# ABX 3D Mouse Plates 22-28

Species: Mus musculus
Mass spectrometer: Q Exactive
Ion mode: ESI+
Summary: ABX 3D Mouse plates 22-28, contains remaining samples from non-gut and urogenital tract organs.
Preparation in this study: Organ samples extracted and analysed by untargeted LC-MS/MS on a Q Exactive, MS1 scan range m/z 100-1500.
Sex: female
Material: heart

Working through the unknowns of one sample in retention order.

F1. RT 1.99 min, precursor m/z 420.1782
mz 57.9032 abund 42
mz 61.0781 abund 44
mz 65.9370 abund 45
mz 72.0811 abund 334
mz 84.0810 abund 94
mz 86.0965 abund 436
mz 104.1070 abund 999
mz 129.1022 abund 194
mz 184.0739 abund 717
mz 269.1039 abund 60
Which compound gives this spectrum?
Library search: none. Candidate ion formulas, none certain: C21H22N7O3+, score 0.11. Small ions: 129.1022 C6H13N2O+, 104.1070 C5H14NO+, 86.0965 C5H12N+, 84.0810 C5H10N+, 72.0811 C4H10N+. Often a marker: 104.1070 (choline); isomers are possible.

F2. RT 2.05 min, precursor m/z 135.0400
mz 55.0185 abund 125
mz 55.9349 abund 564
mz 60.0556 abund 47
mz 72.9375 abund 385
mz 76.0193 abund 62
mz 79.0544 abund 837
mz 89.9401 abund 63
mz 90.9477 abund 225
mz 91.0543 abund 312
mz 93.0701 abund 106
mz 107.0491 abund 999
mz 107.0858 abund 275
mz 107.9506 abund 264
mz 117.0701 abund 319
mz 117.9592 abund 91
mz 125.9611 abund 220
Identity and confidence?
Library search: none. No formula scored well. Small ions: 79.0544 C6H7+.

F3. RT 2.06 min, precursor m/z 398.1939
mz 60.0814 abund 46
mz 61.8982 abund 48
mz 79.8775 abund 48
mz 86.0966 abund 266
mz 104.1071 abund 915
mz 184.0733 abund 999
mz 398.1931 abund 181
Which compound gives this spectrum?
C16H33NO8P+; most likely C16H32NO8P as [M+H]+. No structure assigned. Class: Glycerophospholipids.
Peak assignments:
60.0814 C3H10N+
86.0966 C5H12N+
104.1071 C5H14NO+
184.0733 C5H15NO4P+
398.1931 C16H33NO8P+ (precursor)
Structure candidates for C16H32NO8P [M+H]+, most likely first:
16% CCCC(=O)OCC(COP(=O)([O-])OCC[N+](C)(C)C)OC(=O)CCC
7% CCCCCC(=O)OCC(COP(=O)([O-])OCC[N+](C)(C)C)OC(C)=O
77% something else

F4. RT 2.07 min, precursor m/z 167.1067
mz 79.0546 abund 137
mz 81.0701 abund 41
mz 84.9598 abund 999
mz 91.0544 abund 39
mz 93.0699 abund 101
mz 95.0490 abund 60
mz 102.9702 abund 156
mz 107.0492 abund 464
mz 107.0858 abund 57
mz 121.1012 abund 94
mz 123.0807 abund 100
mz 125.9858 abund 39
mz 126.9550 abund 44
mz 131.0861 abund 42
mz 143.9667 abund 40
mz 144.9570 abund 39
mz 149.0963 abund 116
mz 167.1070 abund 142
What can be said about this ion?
The ion is C10H15O2+.

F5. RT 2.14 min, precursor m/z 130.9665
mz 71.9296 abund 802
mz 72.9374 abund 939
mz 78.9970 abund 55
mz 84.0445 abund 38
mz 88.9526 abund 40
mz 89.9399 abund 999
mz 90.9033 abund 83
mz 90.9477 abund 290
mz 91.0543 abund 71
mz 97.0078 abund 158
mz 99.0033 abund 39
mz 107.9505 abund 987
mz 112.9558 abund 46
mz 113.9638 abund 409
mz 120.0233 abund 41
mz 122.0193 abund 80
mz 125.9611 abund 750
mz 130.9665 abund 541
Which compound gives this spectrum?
Reads as iron adduct ion (FeC2H5NO2+).

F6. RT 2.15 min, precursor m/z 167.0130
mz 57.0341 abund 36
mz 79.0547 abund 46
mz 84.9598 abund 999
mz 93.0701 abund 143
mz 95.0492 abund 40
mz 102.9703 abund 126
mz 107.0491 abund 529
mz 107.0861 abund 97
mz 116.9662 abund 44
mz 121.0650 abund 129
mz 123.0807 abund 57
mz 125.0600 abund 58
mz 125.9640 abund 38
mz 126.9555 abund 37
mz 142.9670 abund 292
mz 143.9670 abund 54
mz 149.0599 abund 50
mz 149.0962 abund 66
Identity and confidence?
Reads as calcium adduct ion (CaC5H7N2O2+). This scan alone may not settle the call.

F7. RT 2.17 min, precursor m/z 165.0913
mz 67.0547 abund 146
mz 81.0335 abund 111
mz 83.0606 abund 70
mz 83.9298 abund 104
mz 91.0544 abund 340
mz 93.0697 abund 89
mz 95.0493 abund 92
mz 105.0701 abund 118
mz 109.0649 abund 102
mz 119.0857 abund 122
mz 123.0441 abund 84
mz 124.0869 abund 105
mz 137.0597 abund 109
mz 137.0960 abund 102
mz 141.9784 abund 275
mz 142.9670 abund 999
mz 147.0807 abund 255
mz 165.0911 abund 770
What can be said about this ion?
The ion is C10H13O2+.

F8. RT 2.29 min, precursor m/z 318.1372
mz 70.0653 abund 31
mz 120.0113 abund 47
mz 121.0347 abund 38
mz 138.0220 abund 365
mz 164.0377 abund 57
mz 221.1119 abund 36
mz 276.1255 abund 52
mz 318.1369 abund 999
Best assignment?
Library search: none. Candidate ion formulas, none certain: C14H24NO5S+, score 0.66. Top candidate: [M+H]+ of C14H23NO5S. Assuming C14H24NO5S+: peaks explained: 276.1255 C12H22NO4S+, 164.0377 C5H10NO3S+, 138.0220 C3H8NO3S+, 120.0113 C3H6NO2S+, 70.0653 C4H8N+.

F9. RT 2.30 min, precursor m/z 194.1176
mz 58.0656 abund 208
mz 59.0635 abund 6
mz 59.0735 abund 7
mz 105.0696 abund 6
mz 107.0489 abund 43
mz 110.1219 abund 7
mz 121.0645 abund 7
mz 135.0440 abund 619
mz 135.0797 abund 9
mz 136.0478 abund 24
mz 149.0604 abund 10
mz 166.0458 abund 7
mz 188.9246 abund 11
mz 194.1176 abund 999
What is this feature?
[M]+ of C11H16NO2; best candidate, uncertain: (4-carboxyphenyl)methyl-trimethylazanium, C[N+](C)(C)Cc1ccc(C(=O)O)cc1.
Peak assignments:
58.0656 C3H8N+
107.0489 C7H7O+ loss of C4H9NO
135.0440 C8H7O2+ loss of C3H9N
194.1176 C11H16NO2+ (precursor)
Structure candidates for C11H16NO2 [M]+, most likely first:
58% (4-carboxyphenyl)methyl-trimethylazanium, C[N+](C)(C)Cc1ccc(C(=O)O)cc1
6% (3-carboxyphenyl)methyl-trimethylazanium, C[N+](C)(C)Cc1cccc(C(=O)O)c1
36% something else

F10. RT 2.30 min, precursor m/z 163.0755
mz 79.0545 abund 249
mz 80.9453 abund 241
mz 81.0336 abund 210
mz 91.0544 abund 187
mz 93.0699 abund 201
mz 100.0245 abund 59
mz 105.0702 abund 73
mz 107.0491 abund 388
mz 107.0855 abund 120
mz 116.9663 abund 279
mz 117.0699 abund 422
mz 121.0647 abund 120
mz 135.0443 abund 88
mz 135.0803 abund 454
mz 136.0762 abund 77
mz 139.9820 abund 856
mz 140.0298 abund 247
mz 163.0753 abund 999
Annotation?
The ion is C10H11O2+. This scan alone may not settle the call.
Peak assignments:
79.0545 C6H7+ loss of C4H4O2
81.0336 C5H5O+ loss of C5H6O
91.0544 C7H7+ loss of C3H4O2
93.0699 C7H9+ loss of C3H2O2
105.0702 C8H9+ loss of C2H2O2
107.0491 C7H7O+ loss of C3H4O
107.0855 C8H11+ loss of C2O2
117.0699 C9H9+ loss of CH2O2
121.0647 C8H9O+ loss of C2H2O
135.0443 C8H7O2+ loss of C2H4
135.0803 C9H11O+ loss of CO
163.0753 C10H11O2+ (precursor)

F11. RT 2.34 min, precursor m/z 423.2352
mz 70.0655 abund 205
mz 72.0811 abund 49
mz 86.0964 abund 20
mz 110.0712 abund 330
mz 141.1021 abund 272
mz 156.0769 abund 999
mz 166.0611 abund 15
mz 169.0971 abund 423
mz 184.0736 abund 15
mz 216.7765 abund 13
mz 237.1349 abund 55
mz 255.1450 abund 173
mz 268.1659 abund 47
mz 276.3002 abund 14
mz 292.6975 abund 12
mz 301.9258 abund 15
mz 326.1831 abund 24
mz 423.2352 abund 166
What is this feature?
C19H31N6O5+; most likely C19H30N6O5 as [M+H]+. No structure assigned. Class: Polypeptides.
Peak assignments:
70.0655 C4H8N+
72.0811 C4H10N+
110.0712 C5H8N3+
141.1021 C7H13N2O+
156.0769 C6H10N3O2+
169.0971 C8H13N2O2+
237.1349 C11H17N4O2+
255.1450 C11H19N4O3+
268.1659 C13H22N3O3+
423.2352 C19H31N6O5+ (precursor)
Structure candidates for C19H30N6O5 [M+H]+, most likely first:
13% CC(NC(=O)C1CCCN1)C(=O)NC(C(=O)NC(Cc1cnc[nH]1)C(=O)O)C(C)C (in silico)
8% CC(N)C(=O)N1CCCC1C(=O)NC(C(=O)NC(Cc1cnc[nH]1)C(=O)O)C(C)C (in silico)
79% something else

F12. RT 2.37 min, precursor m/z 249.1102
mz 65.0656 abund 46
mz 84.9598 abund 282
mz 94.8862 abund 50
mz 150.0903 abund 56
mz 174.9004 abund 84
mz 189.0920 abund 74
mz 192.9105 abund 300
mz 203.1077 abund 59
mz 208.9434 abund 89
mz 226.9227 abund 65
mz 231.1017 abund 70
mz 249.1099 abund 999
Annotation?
Likely inorganic or metal-containing ion. This scan alone may not settle the call.

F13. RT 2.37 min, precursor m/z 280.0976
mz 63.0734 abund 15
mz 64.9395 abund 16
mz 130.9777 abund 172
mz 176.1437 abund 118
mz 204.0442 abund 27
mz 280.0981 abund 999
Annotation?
[M+Na]+ of C12H19NO3S; best candidate, uncertain: CN(CCCc1ccccc1)CCS(=O)(=O)O.
Peak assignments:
130.9777 C2H4NaO3S+
176.1437 C12H18N+
280.0981 C12H19NNaO3S+ (precursor)
Structure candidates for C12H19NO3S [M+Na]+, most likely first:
56% CN(CCCc1ccccc1)CCS(=O)(=O)O
44% something else

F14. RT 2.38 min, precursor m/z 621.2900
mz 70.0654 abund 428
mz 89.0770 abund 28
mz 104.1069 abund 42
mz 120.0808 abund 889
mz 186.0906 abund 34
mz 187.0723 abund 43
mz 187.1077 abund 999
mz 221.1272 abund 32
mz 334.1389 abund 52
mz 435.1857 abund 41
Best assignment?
Tentative composition C28H41N6O10+.
Peak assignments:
70.0654 C4H8N+
104.1069 C5H14NO+
120.0808 C8H10N+
187.1077 C8H15N2O3+

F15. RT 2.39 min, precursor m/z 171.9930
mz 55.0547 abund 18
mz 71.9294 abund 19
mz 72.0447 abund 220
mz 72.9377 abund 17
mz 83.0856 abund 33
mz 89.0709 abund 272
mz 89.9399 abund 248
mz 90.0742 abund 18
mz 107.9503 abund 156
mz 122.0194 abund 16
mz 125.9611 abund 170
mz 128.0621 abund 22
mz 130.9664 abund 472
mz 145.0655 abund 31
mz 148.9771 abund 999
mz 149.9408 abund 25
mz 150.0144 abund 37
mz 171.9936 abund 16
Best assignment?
Likely inorganic or metal-containing ion.

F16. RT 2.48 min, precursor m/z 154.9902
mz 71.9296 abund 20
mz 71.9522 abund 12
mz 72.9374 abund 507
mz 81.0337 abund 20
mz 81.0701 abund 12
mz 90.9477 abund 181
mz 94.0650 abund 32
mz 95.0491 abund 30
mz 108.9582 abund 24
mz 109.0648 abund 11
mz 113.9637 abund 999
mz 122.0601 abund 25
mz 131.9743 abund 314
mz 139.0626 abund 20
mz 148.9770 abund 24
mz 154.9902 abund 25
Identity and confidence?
Likely inorganic or metal-containing ion.

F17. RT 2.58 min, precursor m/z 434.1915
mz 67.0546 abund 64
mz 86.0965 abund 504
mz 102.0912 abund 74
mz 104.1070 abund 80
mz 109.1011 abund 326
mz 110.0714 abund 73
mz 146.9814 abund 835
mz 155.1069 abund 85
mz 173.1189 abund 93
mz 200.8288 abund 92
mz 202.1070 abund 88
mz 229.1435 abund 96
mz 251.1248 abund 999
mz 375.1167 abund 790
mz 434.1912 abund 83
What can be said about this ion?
Tentatively the lipid LPC 9:1;O (C17H34NO8P, [M+Na]+).
Peak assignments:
67.0546 C5H7+
86.0965 C5H12N+
102.0912 C5H12NO+
104.1070 C5H14NO+
109.1011 C8H13+
146.9814 C2H5NaO4P+
155.1069 C9H15O2+
202.1070 C9H16NO4+
229.1435 C12H21O4+
251.1248 C12H20NaO4+
375.1167 C14H25NaO8P+ loss of C3H9N
434.1912 C17H34NNaO8P+ (precursor)

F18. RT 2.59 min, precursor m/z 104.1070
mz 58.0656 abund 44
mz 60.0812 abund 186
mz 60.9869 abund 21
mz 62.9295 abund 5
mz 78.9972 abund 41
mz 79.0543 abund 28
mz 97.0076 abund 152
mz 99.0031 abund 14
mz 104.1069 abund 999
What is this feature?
C5H14NO, seen as [M]+; assigned to Choline, C[N+](C)(C)CCO.

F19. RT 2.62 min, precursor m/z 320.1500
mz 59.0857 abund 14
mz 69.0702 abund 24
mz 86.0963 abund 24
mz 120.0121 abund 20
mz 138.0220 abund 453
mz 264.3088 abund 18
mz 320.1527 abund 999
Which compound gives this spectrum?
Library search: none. No formula scored well. Small ions: 86.0963 C5H12N+, 69.0702 C5H9+.

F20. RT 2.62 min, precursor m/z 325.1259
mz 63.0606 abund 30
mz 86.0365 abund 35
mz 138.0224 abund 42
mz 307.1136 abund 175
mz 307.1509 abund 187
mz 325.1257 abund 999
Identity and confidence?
Tentative composition C14H22NaO7+. Another ion of the same compound would help confirm this.

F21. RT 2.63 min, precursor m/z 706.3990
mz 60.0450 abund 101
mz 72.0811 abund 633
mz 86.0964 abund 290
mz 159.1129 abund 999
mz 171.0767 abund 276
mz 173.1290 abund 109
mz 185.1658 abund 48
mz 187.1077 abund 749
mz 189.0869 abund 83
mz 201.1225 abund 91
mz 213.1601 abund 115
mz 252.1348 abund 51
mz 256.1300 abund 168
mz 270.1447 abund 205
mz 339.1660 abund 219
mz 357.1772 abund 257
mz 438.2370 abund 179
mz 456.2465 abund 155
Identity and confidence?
C30H56N7O12+; most likely C30H55N7O12 as [M+H]+. No structure assigned.
Peak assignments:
60.0450 C2H6NO+
72.0811 C4H10N+
86.0964 C5H12N+
159.1129 C7H15N2O2+
171.0767 C7H11N2O3+
173.1290 C8H17N2O2+
185.1658 C10H21N2O+
187.1077 C8H15N2O3+
189.0869 C7H13N2O4+
213.1601 C11H21N2O2+
252.1348 C12H18N3O3+
270.1447 C12H20N3O4+
456.2465 C20H34N5O7+
Structure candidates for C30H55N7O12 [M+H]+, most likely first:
17% CC(C)CC(NC(=O)C(NC(=O)C(CO)NC(=O)C(NC(=O)C(NC(=O)C(N)CO)C(C)C)C(C)O)C(C)C)C(=O)NC(C(=O)O)C(C)O (in silico)
83% something else

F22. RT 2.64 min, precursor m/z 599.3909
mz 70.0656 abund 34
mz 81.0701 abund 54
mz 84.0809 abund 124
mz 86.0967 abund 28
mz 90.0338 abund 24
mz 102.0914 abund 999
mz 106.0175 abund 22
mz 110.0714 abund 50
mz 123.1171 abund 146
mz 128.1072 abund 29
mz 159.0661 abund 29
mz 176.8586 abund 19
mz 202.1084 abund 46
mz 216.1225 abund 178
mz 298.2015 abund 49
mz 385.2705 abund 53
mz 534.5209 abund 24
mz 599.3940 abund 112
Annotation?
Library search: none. No formula scored well. Small ions: 123.1171 C9H15+, 110.0714 C5H8N3+, 102.0914 C5H12NO+, 84.0809 C5H10N+, 81.0701 C6H9+.

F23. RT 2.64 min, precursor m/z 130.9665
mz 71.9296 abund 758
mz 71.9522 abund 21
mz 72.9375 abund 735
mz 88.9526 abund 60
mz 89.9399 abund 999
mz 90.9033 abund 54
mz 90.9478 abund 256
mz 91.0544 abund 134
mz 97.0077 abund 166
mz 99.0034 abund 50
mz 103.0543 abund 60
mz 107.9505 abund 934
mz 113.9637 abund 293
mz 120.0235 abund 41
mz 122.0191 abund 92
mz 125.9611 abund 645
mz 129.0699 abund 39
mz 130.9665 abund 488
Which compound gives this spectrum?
Reads as iron adduct ion (FeC2H5NO2+).

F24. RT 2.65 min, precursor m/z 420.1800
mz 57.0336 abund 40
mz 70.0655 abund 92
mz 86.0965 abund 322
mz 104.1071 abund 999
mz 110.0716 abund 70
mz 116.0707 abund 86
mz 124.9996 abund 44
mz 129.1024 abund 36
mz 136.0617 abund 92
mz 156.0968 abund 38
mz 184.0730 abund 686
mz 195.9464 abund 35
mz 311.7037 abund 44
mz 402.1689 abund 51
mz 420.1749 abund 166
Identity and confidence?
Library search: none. No formula scored well. Small ions: 116.0707 C5H10NO2+, 104.1071 C5H14NO+, 86.0965 C5H12N+, 70.0655 C4H8N+. Often a marker: 104.1071 (choline); isomers are possible.

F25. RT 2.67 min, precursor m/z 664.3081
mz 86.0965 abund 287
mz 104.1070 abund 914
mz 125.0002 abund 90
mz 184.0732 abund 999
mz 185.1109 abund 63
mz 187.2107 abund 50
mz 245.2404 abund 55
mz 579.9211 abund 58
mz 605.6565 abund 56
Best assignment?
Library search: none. No formula scored well. Small ions: 104.1070 C5H14NO+, 86.0965 C5H12N+. Often a marker: 104.1070 (choline); isomers are possible.
